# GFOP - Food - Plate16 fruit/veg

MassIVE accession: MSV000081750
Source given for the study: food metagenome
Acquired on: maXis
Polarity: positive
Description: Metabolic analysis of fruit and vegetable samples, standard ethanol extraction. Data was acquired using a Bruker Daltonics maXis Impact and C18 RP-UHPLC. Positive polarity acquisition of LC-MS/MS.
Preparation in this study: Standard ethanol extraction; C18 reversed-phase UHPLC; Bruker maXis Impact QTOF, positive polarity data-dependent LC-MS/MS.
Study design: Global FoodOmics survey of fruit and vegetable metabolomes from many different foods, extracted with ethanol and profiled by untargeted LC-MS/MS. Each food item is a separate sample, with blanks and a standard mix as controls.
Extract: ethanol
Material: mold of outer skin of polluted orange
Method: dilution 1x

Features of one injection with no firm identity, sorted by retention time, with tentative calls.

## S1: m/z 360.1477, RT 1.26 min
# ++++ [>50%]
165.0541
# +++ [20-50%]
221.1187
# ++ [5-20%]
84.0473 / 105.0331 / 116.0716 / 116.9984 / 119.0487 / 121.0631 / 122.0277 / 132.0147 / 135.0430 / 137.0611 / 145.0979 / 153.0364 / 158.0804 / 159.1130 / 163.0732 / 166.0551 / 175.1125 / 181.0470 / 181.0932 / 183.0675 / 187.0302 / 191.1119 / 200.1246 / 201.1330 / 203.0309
By mass alone: 159.1130 C7H15N2O2+, 119.0487 C8H7O+, 105.0331 C7H5O+. No formula scored well. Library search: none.

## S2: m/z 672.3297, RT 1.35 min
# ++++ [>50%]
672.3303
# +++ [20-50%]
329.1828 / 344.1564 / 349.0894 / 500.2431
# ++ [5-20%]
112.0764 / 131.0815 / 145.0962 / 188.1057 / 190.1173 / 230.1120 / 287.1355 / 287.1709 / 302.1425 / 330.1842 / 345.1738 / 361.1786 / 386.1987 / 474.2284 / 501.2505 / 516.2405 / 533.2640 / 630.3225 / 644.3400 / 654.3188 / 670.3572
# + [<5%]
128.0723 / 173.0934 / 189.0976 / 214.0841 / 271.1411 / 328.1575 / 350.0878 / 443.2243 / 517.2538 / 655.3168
Ion C27H46N9O11+, likely [M+H]+ of C27H45N9O11; structure open. Class: Carboxylic acids and derivatives.
Peak formulas, by exact mass: 672.3303: precursor | 654.3188: C27H44N9O10+ (H2O lost) | 517.2538: C25H35N5O7+• | 516.2405: C20H34N7O9+ (C7H12N2O2 lost) | 501.2505: C17H37N6O11+ (C10H9N3 lost) | 500.2431: C15H34N9O10+ (C12H12O lost) | 386.1987: C11H28N7O8+ | 349.0894: C13H13N6O6+ | 345.1738: C9H25N6O8+ | 344.1564: C13H22N5O6+ | 328.1575: C8H22N7O7+ | 287.1709: C12H23N4O4+ | 230.1120: C7H14N6O3+• | 214.0841: C9H8N7+ | 189.0976: C6H13N4O3+ | 188.1057: C10H12N4+• | 131.0815: C5H11N2O2+ | 112.0764: C6H10NO+
Chance of each structure for C27H45N9O11 [M+H]+: CC(=O)NCCCC1NC(=O)CNC(=O)CNC(=O)CNC(=O)C(CCCN(O)C(C)=O)NC(=O)C(CCCN(O)C(C)=O)NC1=O: 0.48 | CC(=O)NCCCC1NC(=O)C(CCCN(O)C(C)=O)NC(=O)C(CCCN(O)C(C)=O)NC(=O)CNC(=O)CNC(=O)CNC1=O (in silico): 0.04 | other: 0.48

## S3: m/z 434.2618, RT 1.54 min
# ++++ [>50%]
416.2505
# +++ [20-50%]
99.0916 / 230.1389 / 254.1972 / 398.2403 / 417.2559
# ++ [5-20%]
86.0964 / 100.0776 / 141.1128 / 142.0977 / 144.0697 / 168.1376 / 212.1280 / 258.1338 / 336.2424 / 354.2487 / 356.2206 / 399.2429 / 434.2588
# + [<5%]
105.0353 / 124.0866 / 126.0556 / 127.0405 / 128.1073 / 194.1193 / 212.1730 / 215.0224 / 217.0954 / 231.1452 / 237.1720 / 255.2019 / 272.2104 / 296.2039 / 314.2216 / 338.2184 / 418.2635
Best ion formula, uncertain: C18H36N5O7+.
Peak formulas, by exact mass: 434.2588: precursor | 416.2505: C18H34N5O6+ (H2O lost) | 398.2403: C18H32N5O5+ (2 H2O lost) | 258.1338: C12H20NO5+ (C6H16N4O2 lost) | 254.1972: C12H24N5O+ (C6H12O6 lost) | 230.1389: C11H20NO4+ | 212.1280: C11H18NO3+ | 168.1376: C10H18NO+ | 142.0977: C6H12N3O+ | 141.1128: C6H13N4+ | 128.1073: C7H14NO+ | 126.0556: C6H8NO2+ | 99.0916: C5H11N2+ | 86.0964: C5H12N+

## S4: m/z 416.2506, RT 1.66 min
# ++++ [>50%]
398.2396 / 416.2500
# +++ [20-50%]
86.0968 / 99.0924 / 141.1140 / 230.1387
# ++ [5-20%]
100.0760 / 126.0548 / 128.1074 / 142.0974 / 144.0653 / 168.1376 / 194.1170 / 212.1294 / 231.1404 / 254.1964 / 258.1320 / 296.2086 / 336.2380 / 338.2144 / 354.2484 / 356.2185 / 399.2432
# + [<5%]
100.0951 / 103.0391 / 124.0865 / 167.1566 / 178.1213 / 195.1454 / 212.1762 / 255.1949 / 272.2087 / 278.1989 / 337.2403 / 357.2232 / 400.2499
Best ion formula, uncertain: C18H34N5O6+.
Peak formulas, by exact mass: 416.2500: precursor | 398.2396: C18H32N5O5+ (H2O lost) | 356.2185: C17H30N3O5+ (CH4N2O lost) | 296.2086: C14H26N5O2+ (C4H8O4 lost) | 230.1387: C11H20NO4+ (C7H14N4O2 lost) | 212.1762: C11H22N3O+ | 195.1454: C6H19N4O3+ | 194.1170: C11H16NO2+ | 168.1376: C10H18NO+ | 144.0653: C6H10NO3+ | 142.0974: C6H12N3O+ | 141.1140: C6H13N4+ | 128.1074: C7H14NO+ | 126.0548: C6H8NO2+ | 100.0760: C5H10NO+ | 99.0924: C5H11N2+ | 86.0968: C5H12N+

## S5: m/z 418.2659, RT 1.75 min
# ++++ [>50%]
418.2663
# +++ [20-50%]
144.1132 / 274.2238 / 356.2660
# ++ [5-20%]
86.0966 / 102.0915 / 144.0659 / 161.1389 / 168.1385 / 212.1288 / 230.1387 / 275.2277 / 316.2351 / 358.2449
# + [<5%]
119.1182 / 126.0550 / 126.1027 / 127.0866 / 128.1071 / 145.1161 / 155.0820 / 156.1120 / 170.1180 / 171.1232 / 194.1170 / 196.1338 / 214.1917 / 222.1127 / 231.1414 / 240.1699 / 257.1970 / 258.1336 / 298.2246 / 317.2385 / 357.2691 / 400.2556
Precursor loses C2H4O2 to 358.2449. Ranked ion formulas (unconfirmed): C18H36N5O6+, score 0.84. Top candidate: [M+H]+ of C18H35N5O6. If C18H36N5O6+: peaks explained: 400.2556 C18H34N5O5+, 358.2449 C16H32N5O4+, 356.2660 C17H34N5O3+, 316.2351 C14H30N5O3+, 274.2238 C12H28N5O2+, 258.1336 C12H20NO5+, 257.1970 C12H25N4O2+, 240.1699 C12H22N3O2+, 230.1387 C11H20NO4+, 222.1127 C12H16NO3+, 212.1288 C11H18NO3+, 196.1338 C11H18NO2+, 194.1170 C11H16NO2+, 171.1232 C7H15N4O+, 170.1180 C9H16NO2+, 168.1385 C10H18NO+, 161.1389 C6H17N4O+, 155.0820 C7H11N2O2+, 144.1132 C6H14N3O+, 144.0659 C6H10NO3+, 128.1071 C7H14NO+, 127.0866 C6H11N2O+, 126.1027 C6H12N3+, 126.0550 C6H8NO2+, 119.1182 C5H15N2O+, 102.0915 C5H12NO+, 86.0966 C5H12N+. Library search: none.

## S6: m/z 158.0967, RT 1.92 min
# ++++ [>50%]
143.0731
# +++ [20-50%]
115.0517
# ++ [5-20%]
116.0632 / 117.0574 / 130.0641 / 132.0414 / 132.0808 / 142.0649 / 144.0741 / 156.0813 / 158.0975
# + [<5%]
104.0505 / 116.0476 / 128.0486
Ion C11H12N+, likely [M+H]+ of C11H11N; structure open.
Peak formulas, by exact mass: 158.0975: precursor | 143.0731: C10H9N+• | 142.0649: C10H8N+ (CH4 lost) | 132.0808: C9H10N+ (C2H2 lost) | 128.0486: C9H6N+ (C2H6 lost) | 117.0574: C8H7N+•

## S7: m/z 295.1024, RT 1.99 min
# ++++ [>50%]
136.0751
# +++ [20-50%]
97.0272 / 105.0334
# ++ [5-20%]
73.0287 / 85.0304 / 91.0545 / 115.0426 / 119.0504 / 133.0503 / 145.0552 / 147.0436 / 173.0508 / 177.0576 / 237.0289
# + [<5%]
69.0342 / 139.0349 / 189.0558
Best ion formula, uncertain: C11H19O9+. The call may need more than this one scan. Much of the strong signal is not assigned to this ion.

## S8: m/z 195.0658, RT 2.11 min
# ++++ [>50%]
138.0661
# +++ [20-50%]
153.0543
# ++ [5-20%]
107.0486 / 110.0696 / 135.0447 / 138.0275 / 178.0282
Best ion formula, uncertain: C10H11O4+. This ion alone may not settle the call.

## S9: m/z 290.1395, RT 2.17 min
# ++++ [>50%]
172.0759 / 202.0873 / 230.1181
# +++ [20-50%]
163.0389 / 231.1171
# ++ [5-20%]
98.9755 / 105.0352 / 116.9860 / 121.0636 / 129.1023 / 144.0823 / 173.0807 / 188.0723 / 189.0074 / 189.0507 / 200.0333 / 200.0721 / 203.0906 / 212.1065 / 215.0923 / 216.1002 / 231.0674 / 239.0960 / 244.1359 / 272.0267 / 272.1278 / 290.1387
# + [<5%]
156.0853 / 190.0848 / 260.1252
Precursor loses H2O to 272.1278, C2H4O2 to 230.1181, C6H10O4 to 144.0823. By mass alone: 129.1023 C6H13N2O+. No formula scored well. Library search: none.

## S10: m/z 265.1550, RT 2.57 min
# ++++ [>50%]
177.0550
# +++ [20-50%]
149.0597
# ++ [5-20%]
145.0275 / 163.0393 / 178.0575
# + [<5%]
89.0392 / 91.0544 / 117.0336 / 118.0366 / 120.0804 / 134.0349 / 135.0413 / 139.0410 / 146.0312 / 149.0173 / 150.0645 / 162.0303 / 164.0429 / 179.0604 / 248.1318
[M+H]+ of C14H20N2O3; best candidate, uncertain: Feruloylputrescine, COc1cc(C=CC(=O)NCCCCN)ccc1O.
Peak formulas, by exact mass: 177.0550: C10H9O3+ (C4H12N2 lost) | 163.0393: C9H7O3+ (C5H14N2 lost) | 149.0597: C9H9O2+ (C5H12N2O lost) | 145.0275: C9H5O2+ (C5H16N2O lost) | 117.0336: C8H5O+ (C6H16N2O2 lost) | 89.0392: C7H5+ (C7H16N2O3 lost)
Chance of each structure for C14H20N2O3 [M+H]+: Feruloylputrescine, COc1cc(C=CC(=O)NCCCCN)ccc1O: 0.63 | other: 0.37

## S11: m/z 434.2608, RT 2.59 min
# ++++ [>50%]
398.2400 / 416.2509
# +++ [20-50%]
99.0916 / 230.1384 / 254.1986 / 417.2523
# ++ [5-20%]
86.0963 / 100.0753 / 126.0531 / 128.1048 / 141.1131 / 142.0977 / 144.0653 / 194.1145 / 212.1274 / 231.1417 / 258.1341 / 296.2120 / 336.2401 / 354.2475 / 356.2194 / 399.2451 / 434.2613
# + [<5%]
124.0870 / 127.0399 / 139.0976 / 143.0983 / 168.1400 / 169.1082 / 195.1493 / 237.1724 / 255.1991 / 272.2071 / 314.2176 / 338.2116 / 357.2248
Best ion formula, uncertain: C18H36N5O7+.
Peak formulas, by exact mass: 416.2509: C18H34N5O6+ (H2O lost) | 398.2400: C18H32N5O5+ (2 H2O lost) | 336.2401: C17H30N5O2+ (CH6O5 lost) | 258.1341: C12H20NO5+ (C6H16N4O2 lost) | 230.1384: C11H20NO4+ | 212.1274: C11H18NO3+ | 195.1493: C11H19N2O+ | 144.0653: C6H10NO3+ | 142.0977: C6H12N3O+ | 141.1131: C6H13N4+ | 124.0870: C6H10N3+ | 100.0753: C5H10NO+ | 99.0916: C5H11N2+ | 86.0963: C5H12N+

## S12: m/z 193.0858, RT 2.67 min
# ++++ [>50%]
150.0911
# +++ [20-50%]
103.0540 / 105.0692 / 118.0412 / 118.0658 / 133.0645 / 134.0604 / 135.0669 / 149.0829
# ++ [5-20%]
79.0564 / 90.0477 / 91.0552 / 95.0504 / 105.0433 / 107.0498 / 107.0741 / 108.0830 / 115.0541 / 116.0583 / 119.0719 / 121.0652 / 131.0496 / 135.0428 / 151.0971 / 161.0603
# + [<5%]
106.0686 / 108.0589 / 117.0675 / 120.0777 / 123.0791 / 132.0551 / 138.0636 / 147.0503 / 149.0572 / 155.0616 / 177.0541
Composition C11H13O3+; not identified further.

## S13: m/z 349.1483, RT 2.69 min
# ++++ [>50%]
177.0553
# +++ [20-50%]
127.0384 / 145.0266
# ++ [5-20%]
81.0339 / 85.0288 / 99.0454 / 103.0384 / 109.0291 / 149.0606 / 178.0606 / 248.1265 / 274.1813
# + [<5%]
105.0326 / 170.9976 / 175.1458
By mass alone: 85.0288 C4H5O2+, 81.0339 C5H5O+. No formula scored well. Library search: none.

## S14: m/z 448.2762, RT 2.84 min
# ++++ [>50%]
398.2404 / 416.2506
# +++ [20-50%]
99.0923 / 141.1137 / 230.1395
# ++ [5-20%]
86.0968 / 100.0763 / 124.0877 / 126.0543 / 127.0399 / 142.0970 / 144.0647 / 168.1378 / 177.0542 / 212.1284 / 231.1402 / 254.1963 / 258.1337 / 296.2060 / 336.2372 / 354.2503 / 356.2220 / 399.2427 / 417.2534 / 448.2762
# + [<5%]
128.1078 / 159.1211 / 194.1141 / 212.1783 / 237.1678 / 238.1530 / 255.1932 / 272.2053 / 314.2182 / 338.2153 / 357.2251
Best ion formula, uncertain: C19H38N5O7+.
Peak formulas, by exact mass: 448.2762: precursor | 416.2506: C18H34N5O6+ (CH4O lost) | 398.2404: C18H32N5O5+ (CH6O2 lost) | 354.2503: C17H32N5O3+ (C2H6O4 lost) | 336.2372: C16H34NO6+ (C3H4N4O lost) | 296.2060: C13H30NO6+ (C6H8N4O lost) | 258.1337: C12H20NO5+ (C7H18N4O2 lost) | 212.1284: C11H18NO3+ | 177.0542: C10H9O3+ | 168.1378: C10H18NO+ | 144.0647: C6H10NO3+ | 142.0970: C6H12N3O+ | 141.1137: C6H13N4+ | 127.0399: C6H7O3+ | 126.0543: C6H8NO2+ | 124.0877: C6H10N3+ | 100.0763: C5H10NO+ | 99.0923: C5H11N2+ | 86.0968: C5H12N+

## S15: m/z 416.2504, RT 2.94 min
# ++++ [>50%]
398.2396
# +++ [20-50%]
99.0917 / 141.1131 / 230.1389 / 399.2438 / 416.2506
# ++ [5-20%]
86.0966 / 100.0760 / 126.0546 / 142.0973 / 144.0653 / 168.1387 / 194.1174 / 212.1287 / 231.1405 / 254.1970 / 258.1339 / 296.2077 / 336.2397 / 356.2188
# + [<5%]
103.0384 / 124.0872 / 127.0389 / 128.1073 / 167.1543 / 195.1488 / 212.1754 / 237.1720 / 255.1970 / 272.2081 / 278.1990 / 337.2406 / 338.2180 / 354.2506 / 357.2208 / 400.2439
Best ion formula, uncertain: C18H34N5O6+.
Peak formulas, by exact mass: 416.2506: precursor | 398.2396: C18H32N5O5+ (H2O lost) | 356.2188: C17H30N3O5+ (CH4N2O lost) | 354.2506: C17H32N5O3+ (CH2O3 lost) | 338.2180: C16H28N5O3+ (C2H6O3 lost) | 336.2397: C17H30N5O2+ (CH4O4 lost) | 258.1339: C12H20NO5+ (C6H14N4O lost) | 254.1970: C12H24N5O+ (C6H10O5 lost) | 230.1389: C11H20NO4+ (C7H14N4O2 lost) | 212.1287: C11H18NO3+ | 194.1174: C11H16NO2+ | 168.1387: C10H18NO+ | 144.0653: C6H10NO3+ | 142.0973: C6H12N3O+ | 141.1131: C6H13N4+ | 128.1073: C7H14NO+ | 126.0546: C6H8NO2+ | 100.0760: C5H10NO+ | 99.0917: C5H11N2+ | 86.0966: C5H12N+
